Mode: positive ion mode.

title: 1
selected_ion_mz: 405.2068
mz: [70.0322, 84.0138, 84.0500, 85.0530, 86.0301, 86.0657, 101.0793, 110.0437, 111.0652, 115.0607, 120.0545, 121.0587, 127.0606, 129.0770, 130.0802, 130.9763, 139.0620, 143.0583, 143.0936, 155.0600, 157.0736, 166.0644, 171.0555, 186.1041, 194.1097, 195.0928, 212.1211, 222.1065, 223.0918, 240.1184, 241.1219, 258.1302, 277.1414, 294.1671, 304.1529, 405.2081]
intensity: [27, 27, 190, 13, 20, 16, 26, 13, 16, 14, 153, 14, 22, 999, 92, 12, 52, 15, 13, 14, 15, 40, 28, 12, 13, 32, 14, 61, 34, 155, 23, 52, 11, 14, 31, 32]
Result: Reads as magnesium adduct ion (MgC14H34N2O8Na+). Confidence 0.58. Elutes at 2.2 min.

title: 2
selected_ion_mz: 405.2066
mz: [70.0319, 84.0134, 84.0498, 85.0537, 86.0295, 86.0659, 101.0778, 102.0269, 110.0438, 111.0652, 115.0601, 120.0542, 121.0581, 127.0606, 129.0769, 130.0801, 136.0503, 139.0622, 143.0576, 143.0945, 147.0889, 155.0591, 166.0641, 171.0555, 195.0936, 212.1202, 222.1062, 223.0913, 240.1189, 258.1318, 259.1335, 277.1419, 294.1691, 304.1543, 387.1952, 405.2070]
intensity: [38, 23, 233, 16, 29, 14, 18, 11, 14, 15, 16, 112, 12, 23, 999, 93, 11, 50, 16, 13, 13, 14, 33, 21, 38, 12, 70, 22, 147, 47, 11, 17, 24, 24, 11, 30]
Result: Reads as magnesium adduct ion (MgC14H34N2O8Na+). Confidence 0.58. Elutes at 2.2 min.

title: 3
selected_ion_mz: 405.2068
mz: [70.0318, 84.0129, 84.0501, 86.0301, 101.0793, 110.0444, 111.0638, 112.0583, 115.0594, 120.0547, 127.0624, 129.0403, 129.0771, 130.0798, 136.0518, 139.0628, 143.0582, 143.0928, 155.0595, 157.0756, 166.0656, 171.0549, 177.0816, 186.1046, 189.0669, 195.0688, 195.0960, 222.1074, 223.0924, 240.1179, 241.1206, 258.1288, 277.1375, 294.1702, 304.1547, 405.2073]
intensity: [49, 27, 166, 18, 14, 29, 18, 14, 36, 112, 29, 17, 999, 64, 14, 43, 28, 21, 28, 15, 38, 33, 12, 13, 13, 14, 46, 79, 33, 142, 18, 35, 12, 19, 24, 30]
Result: Reads as magnesium adduct ion (MgC14H34N2O8Na+). Confidence 0.58. Elutes at 2.3 min.

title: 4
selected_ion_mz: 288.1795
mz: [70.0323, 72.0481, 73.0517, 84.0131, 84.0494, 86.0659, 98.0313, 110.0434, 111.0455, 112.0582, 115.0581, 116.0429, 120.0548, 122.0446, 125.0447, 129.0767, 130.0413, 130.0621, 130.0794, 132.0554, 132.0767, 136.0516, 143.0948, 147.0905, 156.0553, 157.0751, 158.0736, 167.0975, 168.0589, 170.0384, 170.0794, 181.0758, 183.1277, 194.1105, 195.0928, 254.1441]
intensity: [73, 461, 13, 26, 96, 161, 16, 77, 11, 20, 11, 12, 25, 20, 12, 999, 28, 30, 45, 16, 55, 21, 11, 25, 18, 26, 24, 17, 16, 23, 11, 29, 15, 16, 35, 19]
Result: Reads as magnesium adduct ion (MgC13H28O5+). Confidence 0.64. Elutes at 2.3 min.

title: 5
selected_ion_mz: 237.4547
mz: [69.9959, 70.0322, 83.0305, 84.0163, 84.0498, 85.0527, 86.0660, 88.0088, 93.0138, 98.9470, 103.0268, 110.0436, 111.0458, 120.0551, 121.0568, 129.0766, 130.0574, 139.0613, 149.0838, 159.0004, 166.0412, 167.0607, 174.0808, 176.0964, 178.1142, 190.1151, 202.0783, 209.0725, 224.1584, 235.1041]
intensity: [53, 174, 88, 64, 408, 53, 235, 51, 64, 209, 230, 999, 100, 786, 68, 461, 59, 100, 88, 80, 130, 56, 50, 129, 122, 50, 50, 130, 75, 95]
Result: Unknown. Elutes at 2.6 min.

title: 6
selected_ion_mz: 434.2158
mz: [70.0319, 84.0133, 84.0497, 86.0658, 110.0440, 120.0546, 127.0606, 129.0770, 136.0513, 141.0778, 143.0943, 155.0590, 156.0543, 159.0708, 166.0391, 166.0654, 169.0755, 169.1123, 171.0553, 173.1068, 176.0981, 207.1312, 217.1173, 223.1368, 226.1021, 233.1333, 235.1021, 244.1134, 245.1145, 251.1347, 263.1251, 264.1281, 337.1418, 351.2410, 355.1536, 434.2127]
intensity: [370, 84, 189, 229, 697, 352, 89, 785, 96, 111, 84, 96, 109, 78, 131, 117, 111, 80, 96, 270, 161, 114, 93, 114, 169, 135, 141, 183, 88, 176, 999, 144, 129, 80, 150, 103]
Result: Fragments with one fitting formula: 173.1068 C11H13N2+, 166.0654 C12H8N+. Elutes at 2.8 min.

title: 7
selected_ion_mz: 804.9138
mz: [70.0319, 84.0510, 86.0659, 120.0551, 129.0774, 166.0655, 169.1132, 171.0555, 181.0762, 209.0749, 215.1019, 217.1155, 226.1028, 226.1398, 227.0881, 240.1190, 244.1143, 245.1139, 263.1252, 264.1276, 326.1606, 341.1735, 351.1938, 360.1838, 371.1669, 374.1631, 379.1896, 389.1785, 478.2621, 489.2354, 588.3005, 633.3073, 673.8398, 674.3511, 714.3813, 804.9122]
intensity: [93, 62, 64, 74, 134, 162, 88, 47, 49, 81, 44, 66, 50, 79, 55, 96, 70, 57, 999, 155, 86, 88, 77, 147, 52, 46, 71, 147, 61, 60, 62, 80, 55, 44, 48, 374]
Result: Fragments with one fitting formula: 166.0655 C12H8N+, 120.0551 C6H6N3+. Elutes at 3.3 min.

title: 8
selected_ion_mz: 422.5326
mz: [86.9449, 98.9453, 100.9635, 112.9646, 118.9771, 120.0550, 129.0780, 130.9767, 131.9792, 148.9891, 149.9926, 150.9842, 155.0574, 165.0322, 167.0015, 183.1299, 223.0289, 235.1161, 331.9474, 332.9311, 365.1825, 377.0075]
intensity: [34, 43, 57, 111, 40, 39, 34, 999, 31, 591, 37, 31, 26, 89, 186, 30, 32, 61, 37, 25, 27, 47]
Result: Likely inorganic or metal-containing ion. Confidence 0.80. Elutes at 3.9 min.

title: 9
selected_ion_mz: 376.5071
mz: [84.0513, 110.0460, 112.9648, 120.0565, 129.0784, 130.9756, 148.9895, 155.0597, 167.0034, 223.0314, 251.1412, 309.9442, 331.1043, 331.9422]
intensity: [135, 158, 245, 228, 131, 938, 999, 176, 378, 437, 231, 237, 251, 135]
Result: Likely inorganic or metal-containing ion. This scan alone may not settle the call. Confidence 0.78. Elutes at 3.9 min.

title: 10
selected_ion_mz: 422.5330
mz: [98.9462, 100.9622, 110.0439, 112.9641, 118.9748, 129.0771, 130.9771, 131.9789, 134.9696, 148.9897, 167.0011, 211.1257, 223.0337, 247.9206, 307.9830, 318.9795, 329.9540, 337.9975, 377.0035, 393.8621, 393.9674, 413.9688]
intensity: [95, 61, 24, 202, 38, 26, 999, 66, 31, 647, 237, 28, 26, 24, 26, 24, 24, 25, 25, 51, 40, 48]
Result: Likely inorganic or metal-containing ion. Confidence 0.80. Elutes at 3.9 min.

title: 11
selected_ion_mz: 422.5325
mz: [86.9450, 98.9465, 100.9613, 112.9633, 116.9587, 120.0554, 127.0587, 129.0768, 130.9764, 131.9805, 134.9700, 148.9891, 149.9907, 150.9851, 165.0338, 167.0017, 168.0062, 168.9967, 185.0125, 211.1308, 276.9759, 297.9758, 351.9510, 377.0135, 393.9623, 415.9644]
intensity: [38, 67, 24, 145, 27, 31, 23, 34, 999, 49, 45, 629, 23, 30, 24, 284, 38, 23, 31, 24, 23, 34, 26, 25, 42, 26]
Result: Likely inorganic or metal-containing ion. Confidence 0.80. Elutes at 4.0 min.

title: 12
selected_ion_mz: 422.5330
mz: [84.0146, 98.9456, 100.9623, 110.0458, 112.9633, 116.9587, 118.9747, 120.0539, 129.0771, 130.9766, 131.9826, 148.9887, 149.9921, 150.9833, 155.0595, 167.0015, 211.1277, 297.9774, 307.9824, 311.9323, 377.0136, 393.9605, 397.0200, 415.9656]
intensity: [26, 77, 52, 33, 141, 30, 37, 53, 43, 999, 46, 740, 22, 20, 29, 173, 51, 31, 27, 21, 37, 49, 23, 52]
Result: Likely inorganic or metal-containing ion. Confidence 0.80. Elutes at 4.0 min.

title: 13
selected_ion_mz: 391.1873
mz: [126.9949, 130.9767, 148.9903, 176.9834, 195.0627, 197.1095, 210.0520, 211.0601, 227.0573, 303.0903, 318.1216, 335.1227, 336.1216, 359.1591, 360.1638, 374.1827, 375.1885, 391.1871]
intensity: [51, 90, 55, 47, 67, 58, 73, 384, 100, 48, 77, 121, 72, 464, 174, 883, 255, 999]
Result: Formula candidates: C20H27N2O6+ 0.31. Elutes at 4.5 min.

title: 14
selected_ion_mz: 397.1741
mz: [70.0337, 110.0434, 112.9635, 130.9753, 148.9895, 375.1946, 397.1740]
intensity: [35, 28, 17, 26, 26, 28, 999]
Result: Tentative composition C20H26N2NaO5+. This scan alone may not settle the call. Elutes at 4.6 min.

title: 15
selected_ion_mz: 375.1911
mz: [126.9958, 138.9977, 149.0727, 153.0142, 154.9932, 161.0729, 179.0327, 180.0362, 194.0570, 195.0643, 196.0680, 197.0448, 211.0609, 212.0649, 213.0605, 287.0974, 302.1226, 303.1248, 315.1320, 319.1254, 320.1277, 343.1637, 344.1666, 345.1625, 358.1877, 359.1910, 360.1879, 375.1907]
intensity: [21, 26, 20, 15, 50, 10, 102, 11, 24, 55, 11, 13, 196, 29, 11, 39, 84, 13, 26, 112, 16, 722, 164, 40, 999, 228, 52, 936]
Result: Losses from the precursor: CH4O to 343.1637. Tentative composition C20H27N2O5+. This ion alone may not settle the call. Elutes at 4.6 min.

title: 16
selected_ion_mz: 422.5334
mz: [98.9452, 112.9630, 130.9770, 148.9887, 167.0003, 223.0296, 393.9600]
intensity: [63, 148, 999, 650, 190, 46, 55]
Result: Likely inorganic or metal-containing ion. Confidence 0.80. Elutes at 4.8 min.

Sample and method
Organism listed for the study: Skin microbe isolates
MS platform: impact HD
Run details: medium: TSB; extract: SPE HLB, 100% MeOH elution; setting: human skin isolate; material: culture extract of skin isolate
Title: Human Skin Microbiome Isolates
